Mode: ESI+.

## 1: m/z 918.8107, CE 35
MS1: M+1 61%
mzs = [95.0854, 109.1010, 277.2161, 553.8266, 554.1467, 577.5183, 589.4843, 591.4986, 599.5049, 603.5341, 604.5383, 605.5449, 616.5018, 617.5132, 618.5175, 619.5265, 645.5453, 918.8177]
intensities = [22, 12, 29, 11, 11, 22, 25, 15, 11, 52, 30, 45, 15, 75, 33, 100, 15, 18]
ion = ["C7H11+", "C8H13+", "C18H29O2+", "", "", "C37H69O4+", "C37H65O5+", "C37H67O5+", "", "C39H71O4+", "", "", "", "C39H69O5+", "", "C39H71O5+", "C41H73O5+", "C57H108NO7+ (precursor)"]
Result: Tentative composition C57H108NO7+. Eluted at 674 s.

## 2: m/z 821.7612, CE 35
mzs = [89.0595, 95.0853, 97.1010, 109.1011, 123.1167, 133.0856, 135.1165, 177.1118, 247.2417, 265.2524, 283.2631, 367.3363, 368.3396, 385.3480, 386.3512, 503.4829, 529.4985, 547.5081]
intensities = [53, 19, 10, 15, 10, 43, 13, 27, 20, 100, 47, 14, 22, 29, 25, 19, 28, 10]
ion = ["", "C7H11+", "C7H13+", "C8H13+", "C9H15+", "", "C10H15+", "", "C18H31+", "C18H33O+", "C18H35O2+", "C27H43+", "", "", "", "C34H63O2+", "", "C36H67O3+"]
Result: Tentative composition C52H101O6+. Confidence 0.70. The spectrum may be mixed. Eluted at 674 s.

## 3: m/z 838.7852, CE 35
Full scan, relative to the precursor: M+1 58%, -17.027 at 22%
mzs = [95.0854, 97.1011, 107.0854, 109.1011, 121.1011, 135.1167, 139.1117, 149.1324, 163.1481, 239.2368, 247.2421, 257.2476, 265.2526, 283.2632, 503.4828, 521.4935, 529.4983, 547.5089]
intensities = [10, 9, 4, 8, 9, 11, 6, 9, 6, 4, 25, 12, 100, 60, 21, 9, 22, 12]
ion = ["C7H11+", "C7H13+", "", "C8H13+", "C9H13+", "C10H15+", "C9H15O+", "C11H17+", "C12H19+", "C16H31O+", "C18H31+", "C16H33O2+", "C18H33O+", "C18H35O2+", "", "C34H65O3+", "", ""]
Result: [M+NH4]+ of C52H100O6; a weak lead is 9-(9-hexadecanoyloxyoctadecanoyloxy)octadecanoic acid, CCCCCCCCCCCCCCCC(=O)OC(CCCCCCCCC)CCCCCCCC(=O)OC(CCCCCCCCC)CCCCCCCC(=O)O or something close to it. Confidence 0.52. Eluted at 674 s.
Candidates for C52H100O6 [M+NH4]+, with the chance of each: 9-(9-hexadecanoyloxyoctadecanoyloxy)octadecanoic acid, CCCCCCCCCCCCCCCC(=O)OC(CCCCCCCCC)CCCCCCCC(=O)OC(CCCCCCCCC)CCCCCCCC(=O)O 11%; not listed 89%

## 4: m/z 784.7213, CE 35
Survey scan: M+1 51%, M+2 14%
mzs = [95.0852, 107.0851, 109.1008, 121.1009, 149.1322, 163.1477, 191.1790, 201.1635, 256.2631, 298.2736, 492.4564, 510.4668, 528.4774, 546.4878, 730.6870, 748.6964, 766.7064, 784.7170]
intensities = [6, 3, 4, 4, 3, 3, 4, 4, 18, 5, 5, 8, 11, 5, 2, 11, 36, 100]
ion = ["C7H11+", "C8H11+", "C8H13+", "C9H13+", "C11H17+", "C12H19+", "C14H23+", "C15H21+", "C16H34NO+", "C18H36NO2+", "", "C35H60NO+", "C35H62NO2+", "C35H64NO3+", "C51H88NO+", "C51H90NO2+", "C51H92NO3+", "C51H94NO4+ (precursor)"]
Result: [M+H]+ of C51H93NO4; a weak lead is CCCCCCCCCCCCCCCC(=O)NCC(O)C(O)C(O)CCC(C)C1CCC2(C)C1CCC1(C)C2CCC2C3(C)CCCC(C)(C)C3CCC21C or something close to it. Confidence 0.51. Eluted at 675 s.
Candidates for C51H93NO4 [M+H]+, with the chance of each: CCCCCCCCCCCCCCCC(=O)NCC(O)C(O)C(O)CCC(C)C1CCC2(C)C1CCC1(C)C2CCC2C3(C)CCCC(C)(C)C3CCC21C 51%; not listed 49%

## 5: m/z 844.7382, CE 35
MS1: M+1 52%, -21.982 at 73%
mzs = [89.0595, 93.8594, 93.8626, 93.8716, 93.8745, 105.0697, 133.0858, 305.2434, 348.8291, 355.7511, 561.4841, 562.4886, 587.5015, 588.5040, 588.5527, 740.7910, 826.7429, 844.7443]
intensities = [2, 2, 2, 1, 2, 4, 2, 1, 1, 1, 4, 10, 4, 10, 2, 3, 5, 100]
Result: By mass alone: 105.0697 C8H9+, 89.0595 C4H9O2+. Formula: undetermined. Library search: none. Eluted at 675 s.

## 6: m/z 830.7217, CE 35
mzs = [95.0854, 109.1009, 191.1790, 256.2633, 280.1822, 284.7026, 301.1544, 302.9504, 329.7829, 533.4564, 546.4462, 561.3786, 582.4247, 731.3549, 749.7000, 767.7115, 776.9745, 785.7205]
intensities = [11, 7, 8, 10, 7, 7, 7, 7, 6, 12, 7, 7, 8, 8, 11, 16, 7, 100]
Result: Tentative composition C52H96NO6+. The spectrum may be mixed. Eluted at 675 s.

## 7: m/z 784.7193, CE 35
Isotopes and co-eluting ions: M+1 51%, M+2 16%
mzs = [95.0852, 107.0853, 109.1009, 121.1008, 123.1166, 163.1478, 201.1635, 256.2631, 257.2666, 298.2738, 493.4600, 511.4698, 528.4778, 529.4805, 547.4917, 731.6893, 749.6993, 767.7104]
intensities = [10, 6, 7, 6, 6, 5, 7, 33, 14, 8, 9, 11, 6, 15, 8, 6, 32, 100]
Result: Tentative composition C51H94NO4+. A better scan would help confirm this. Eluted at 676 s.

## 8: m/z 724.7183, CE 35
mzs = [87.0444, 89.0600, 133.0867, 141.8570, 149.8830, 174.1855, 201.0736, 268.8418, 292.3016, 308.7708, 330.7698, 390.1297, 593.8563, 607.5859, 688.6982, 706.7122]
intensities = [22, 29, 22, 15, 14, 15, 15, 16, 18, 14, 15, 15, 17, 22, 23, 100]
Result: Tentative composition C46H94NO4+. The spectrum may be mixed. Eluted at 676 s.

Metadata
Organism or sample type: Homo sapiens
Mass spectrometer: Obitrap ID-X Tribrid
Run details: material: tibial bone; time: 834 days post-mortem; method: reversed-phase C18, positive ESI, lipidomics; decomposition stage: Skeletonised; clinical group: deceased body donor
Study: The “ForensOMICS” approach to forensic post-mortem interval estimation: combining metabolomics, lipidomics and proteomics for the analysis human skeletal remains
